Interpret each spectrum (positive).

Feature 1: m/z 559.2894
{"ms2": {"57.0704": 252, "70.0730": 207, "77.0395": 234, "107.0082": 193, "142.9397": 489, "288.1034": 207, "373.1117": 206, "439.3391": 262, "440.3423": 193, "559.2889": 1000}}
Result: Fragments with one fitting formula: 57.0704 C4H9+. Retention 386 s.

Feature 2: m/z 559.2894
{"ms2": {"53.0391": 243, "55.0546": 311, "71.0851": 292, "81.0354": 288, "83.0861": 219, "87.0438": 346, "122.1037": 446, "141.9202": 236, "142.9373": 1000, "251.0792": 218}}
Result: Fragments with one fitting formula: 87.0438 C4H7O2+, 83.0861 C6H11+, 71.0851 C5H11+, 55.0546 C4H7+, 53.0391 C4H5+. Retention 386 s.

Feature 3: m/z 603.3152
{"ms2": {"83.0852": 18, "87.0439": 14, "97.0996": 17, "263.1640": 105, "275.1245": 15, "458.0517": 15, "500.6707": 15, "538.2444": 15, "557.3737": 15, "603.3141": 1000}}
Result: Fragments with one fitting formula: 87.0439 C4H7O2+, 83.0852 C6H11+. Retention 387 s.

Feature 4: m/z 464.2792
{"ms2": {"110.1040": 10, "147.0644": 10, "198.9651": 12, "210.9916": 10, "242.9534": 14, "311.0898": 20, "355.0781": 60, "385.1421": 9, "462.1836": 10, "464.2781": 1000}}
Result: Unknown. Retention 392 s.

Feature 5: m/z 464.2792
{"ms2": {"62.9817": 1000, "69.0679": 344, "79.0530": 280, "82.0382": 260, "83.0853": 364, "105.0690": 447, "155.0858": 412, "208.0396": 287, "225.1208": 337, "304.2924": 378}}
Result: Fragments with one fitting formula: 155.0858 C12H11+, 105.0690 C8H9+, 83.0853 C6H11+. Retention 392 s.

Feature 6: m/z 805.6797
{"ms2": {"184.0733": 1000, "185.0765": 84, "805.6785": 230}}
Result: Tentative composition C45H94N2O7P+. Confidence 0.85. Retention 392 s.
Annotated peaks: 805.6785 precursor | 184.0733 C5H15NO4P+

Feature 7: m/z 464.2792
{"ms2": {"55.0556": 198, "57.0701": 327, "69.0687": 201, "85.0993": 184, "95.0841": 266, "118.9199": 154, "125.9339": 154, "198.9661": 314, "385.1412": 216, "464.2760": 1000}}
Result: Fragments with one fitting formula: 57.0701 C4H9+. Retention 393 s.

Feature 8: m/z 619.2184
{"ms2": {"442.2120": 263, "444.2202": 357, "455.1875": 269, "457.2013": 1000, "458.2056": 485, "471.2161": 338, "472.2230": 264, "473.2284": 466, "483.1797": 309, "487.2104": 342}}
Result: Unknown. Retention 395 s.

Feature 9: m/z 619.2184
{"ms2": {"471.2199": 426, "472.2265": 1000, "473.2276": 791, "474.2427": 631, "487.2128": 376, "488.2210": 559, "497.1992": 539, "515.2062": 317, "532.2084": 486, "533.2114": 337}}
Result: Unassigned. Retention 396 s.

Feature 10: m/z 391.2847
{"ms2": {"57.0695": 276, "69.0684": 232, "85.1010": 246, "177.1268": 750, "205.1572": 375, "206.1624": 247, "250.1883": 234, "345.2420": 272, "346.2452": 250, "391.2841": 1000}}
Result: Ion formula C24H39O4+; adduct and structure open. Retention 397 s.

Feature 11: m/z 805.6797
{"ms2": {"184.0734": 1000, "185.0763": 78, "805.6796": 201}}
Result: Tentative composition C45H94N2O7P+. Confidence 0.74. Retention 398 s.
Annotated peaks: 805.6796 precursor | 184.0734 C5H15NO4P+

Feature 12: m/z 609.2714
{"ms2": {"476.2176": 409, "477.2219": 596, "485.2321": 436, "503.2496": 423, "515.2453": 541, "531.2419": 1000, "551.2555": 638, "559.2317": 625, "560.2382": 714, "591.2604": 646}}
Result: Tentative composition C35H37N4O6+. Likely class: Tetrapyrroles and derivatives. Confidence 0.80. Retention 401 s.
Annotated peaks: 591.2604 C35H35N4O5+ (loss of H2O) | 559.2317 C34H31N4O4+ (loss of CH6O2) | 551.2555 C34H35N2O5+ (loss of CH2N2O) | 477.2219 C34H27N3+• | 476.2176 C27H30N3O5+

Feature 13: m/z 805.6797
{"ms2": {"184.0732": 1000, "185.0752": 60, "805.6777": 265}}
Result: Tentative composition C45H94N2O7P+. Confidence 0.74. Retention 402 s.
Annotated peaks: 805.6777 precursor | 184.0732 C5H15NO4P+

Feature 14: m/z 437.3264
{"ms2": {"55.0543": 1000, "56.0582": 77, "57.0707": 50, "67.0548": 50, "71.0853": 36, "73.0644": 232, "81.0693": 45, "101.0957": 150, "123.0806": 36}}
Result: Tentative composition C26H45O5+. Confidence 0.63. Retention 402 s.
Annotated peaks: 101.0957 C6H13O+ | 81.0693 C6H9+ | 73.0644 C4H9O+ | 67.0548 C5H7+ | 57.0707 C4H9+ | 55.0543 C4H7+

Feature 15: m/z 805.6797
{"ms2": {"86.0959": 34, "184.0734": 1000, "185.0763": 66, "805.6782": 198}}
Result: Tentative composition C45H94N2O7P+. Confidence 0.74. Retention 407 s.
Annotated peaks: 805.6782 precursor | 184.0734 C5H15NO4P+

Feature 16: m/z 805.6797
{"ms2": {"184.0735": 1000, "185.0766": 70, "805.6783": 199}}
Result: Tentative composition C45H94N2O7P+. Confidence 0.74. Retention 408 s.
Annotated peaks: 805.6783 precursor | 184.0735 C5H15NO4P+

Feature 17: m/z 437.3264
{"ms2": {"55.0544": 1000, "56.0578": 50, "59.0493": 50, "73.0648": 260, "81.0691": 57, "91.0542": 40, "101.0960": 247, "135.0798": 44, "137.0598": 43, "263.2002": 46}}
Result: Tentative composition C26H45O5+. Confidence 0.63. Retention 410 s.
Annotated peaks: 263.2002 C17H27O2+ | 137.0598 C8H9O2+ | 135.0798 C9H11O+ | 101.0960 C6H13O+ | 81.0691 C6H9+ | 73.0648 C4H9O+ | 59.0493 C3H7O+ | 55.0544 C4H7+

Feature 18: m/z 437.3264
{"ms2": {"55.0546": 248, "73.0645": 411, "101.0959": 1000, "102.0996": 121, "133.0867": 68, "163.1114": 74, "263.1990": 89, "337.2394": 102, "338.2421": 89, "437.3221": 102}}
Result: Tentative composition C26H45O5+. Confidence 0.54. Retention 412 s.
Annotated peaks: 437.3221 precursor | 263.1990 C17H27O2+ | 163.1114 C11H15O+ | 101.0959 C6H13O+ | 73.0645 C4H9O+ | 55.0546 C4H7+

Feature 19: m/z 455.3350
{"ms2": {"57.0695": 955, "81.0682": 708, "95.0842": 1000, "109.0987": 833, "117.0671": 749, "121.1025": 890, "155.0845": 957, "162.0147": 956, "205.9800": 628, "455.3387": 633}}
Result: Fragments with one fitting formula: 155.0845 C12H11+, 57.0695 C4H9+. Retention 413 s.

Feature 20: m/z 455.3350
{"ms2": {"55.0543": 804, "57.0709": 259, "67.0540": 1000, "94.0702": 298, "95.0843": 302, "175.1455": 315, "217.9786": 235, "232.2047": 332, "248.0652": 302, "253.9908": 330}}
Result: Tentative composition C24H48NaO6+. A better scan would help confirm this. Retention 413 s.

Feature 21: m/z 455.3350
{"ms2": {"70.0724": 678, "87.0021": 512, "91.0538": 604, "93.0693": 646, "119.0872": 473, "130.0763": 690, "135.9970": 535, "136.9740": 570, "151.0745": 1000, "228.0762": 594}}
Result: Tentative composition C24H48NaO6+. A better scan would help confirm this. Retention 414 s.

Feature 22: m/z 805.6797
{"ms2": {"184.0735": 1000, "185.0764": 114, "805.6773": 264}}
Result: Tentative composition C45H94N2O7P+. Confidence 0.74. Retention 415 s.
Annotated peaks: 805.6773 precursor | 184.0735 C5H15NO4P+

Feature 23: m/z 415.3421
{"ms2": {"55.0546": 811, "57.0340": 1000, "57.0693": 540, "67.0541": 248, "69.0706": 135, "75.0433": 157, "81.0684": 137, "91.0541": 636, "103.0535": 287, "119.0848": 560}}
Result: C24H47O5+; most likely C24H46O5 as [M+H]+. No structure assigned. A better scan would help confirm this. Confidence 0.91. Retention 417 s.
Annotated peaks: 119.0848 C9H11+ | 103.0535 C8H7+ | 91.0541 C7H7+ | 75.0433 C3H7O2+ | 69.0706 C5H9+ | 67.0541 C5H7+ | 57.0693 C4H9+ | 57.0340 C3H5O+ | 55.0546 C4H7+

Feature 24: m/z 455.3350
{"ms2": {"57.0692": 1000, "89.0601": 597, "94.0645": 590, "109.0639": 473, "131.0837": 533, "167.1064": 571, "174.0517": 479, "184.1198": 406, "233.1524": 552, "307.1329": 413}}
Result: Tentative composition C24H48NaO6+. A better scan would help confirm this. Confidence 0.71. Retention 418 s.
Structure candidates for C24H48O6 [M+Na]+, most likely first: 0.11 3-(2,3-Dihydroxypropoxy)-2-hydroxypropyl stearate, CCCCCCCCCCCCCCCCCC(=O)OCC(O)COCC(O)CO | 0.04 2-(hydroxymethyl)-6-(16-methylheptadecoxy)oxane-3,4,5-triol, CC(C)CCCCCCCCCCCCCCCOC1OC(CO)C(O)C(O)C1O | 0.85 none of these
Annotated peaks: 167.1064 C10H15O2+ | 109.0639 C7H9O+ | 57.0692 C4H9+

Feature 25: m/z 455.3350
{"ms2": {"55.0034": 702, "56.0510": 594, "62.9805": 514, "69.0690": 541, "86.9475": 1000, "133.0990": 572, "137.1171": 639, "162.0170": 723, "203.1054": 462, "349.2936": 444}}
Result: Tentative composition C24H48NaO6+. A better scan would help confirm this. Much of the strong signal is not assigned to this ion. Retention 418 s.

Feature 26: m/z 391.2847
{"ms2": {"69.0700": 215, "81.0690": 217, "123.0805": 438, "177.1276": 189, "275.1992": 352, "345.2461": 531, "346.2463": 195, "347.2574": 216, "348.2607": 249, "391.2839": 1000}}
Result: Ion formula C24H39O4+; adduct and structure open. Confidence 0.94. Retention 422 s.
Annotated peaks: 391.2839 precursor | 347.2574 C22H35O3+ (loss of C2H4O) | 275.1992 C18H27O2+ | 177.1276 C12H17O+ | 123.0805 C8H11O+ | 81.0690 C6H9+ | 69.0700 C5H9+

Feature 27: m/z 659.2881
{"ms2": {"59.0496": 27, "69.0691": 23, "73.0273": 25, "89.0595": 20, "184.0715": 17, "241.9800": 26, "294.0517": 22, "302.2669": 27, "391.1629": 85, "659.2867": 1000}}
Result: Tentative composition C33H50NaO8P2+. This ion alone may not settle the call. Confidence 0.72. Retention 423 s.
Annotated peaks: 659.2867 precursor | 294.0517 C17H10O5+• | 69.0691 C5H9+ | 59.0496 C3H7O+

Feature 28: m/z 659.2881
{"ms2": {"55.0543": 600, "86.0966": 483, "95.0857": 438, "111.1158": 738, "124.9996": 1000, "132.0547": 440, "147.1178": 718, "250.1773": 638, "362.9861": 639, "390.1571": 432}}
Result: Fragments with one fitting formula: 132.0547 C7H6N3+, 95.0857 C7H11+, 86.0966 C5H12N+, 55.0543 C4H7+. Retention 423 s.

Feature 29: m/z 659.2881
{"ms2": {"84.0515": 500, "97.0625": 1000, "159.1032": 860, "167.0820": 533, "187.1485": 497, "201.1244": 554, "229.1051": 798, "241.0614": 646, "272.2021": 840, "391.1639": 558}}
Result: Unassigned. Retention 425 s.

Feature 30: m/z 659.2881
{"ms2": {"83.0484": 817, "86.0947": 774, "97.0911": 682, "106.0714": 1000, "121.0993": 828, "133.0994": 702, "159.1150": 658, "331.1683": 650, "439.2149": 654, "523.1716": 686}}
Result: Not annotated. Retention 426 s.

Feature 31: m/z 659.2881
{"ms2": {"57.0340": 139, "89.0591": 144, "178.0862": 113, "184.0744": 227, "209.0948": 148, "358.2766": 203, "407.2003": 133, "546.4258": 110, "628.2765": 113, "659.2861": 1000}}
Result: Fragments with one fitting formula: 89.0591 C4H9O2+, 57.0340 C3H5O+. Retention 427 s.

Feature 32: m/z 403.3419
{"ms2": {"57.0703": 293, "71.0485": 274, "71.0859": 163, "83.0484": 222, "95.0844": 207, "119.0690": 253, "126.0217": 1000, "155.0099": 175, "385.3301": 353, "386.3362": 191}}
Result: Tentative composition C23H47O5+. A better scan would help confirm this. Retention 434 s.

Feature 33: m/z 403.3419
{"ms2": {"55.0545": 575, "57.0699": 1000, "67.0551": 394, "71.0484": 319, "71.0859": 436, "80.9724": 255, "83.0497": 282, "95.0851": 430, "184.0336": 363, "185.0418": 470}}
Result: Tentative composition C23H47O5+. Retention 434 s.

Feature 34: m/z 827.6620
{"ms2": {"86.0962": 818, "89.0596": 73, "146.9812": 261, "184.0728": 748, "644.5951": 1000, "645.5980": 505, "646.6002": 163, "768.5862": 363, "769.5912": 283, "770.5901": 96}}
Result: Likely the lipid SM 40:0;O3 (C45H93N2O7P, [M+Na]+). Confidence 0.72. Retention 435 s.
Annotated peaks: 768.5862 C42H84NNaO7P+ (loss of C3H9N) | 146.9812 C2H5NaO4P+ | 86.0962 C5H12N+

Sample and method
Source: Tunicata
Instrument: 6545 Q-TOF LC/MS
Preparation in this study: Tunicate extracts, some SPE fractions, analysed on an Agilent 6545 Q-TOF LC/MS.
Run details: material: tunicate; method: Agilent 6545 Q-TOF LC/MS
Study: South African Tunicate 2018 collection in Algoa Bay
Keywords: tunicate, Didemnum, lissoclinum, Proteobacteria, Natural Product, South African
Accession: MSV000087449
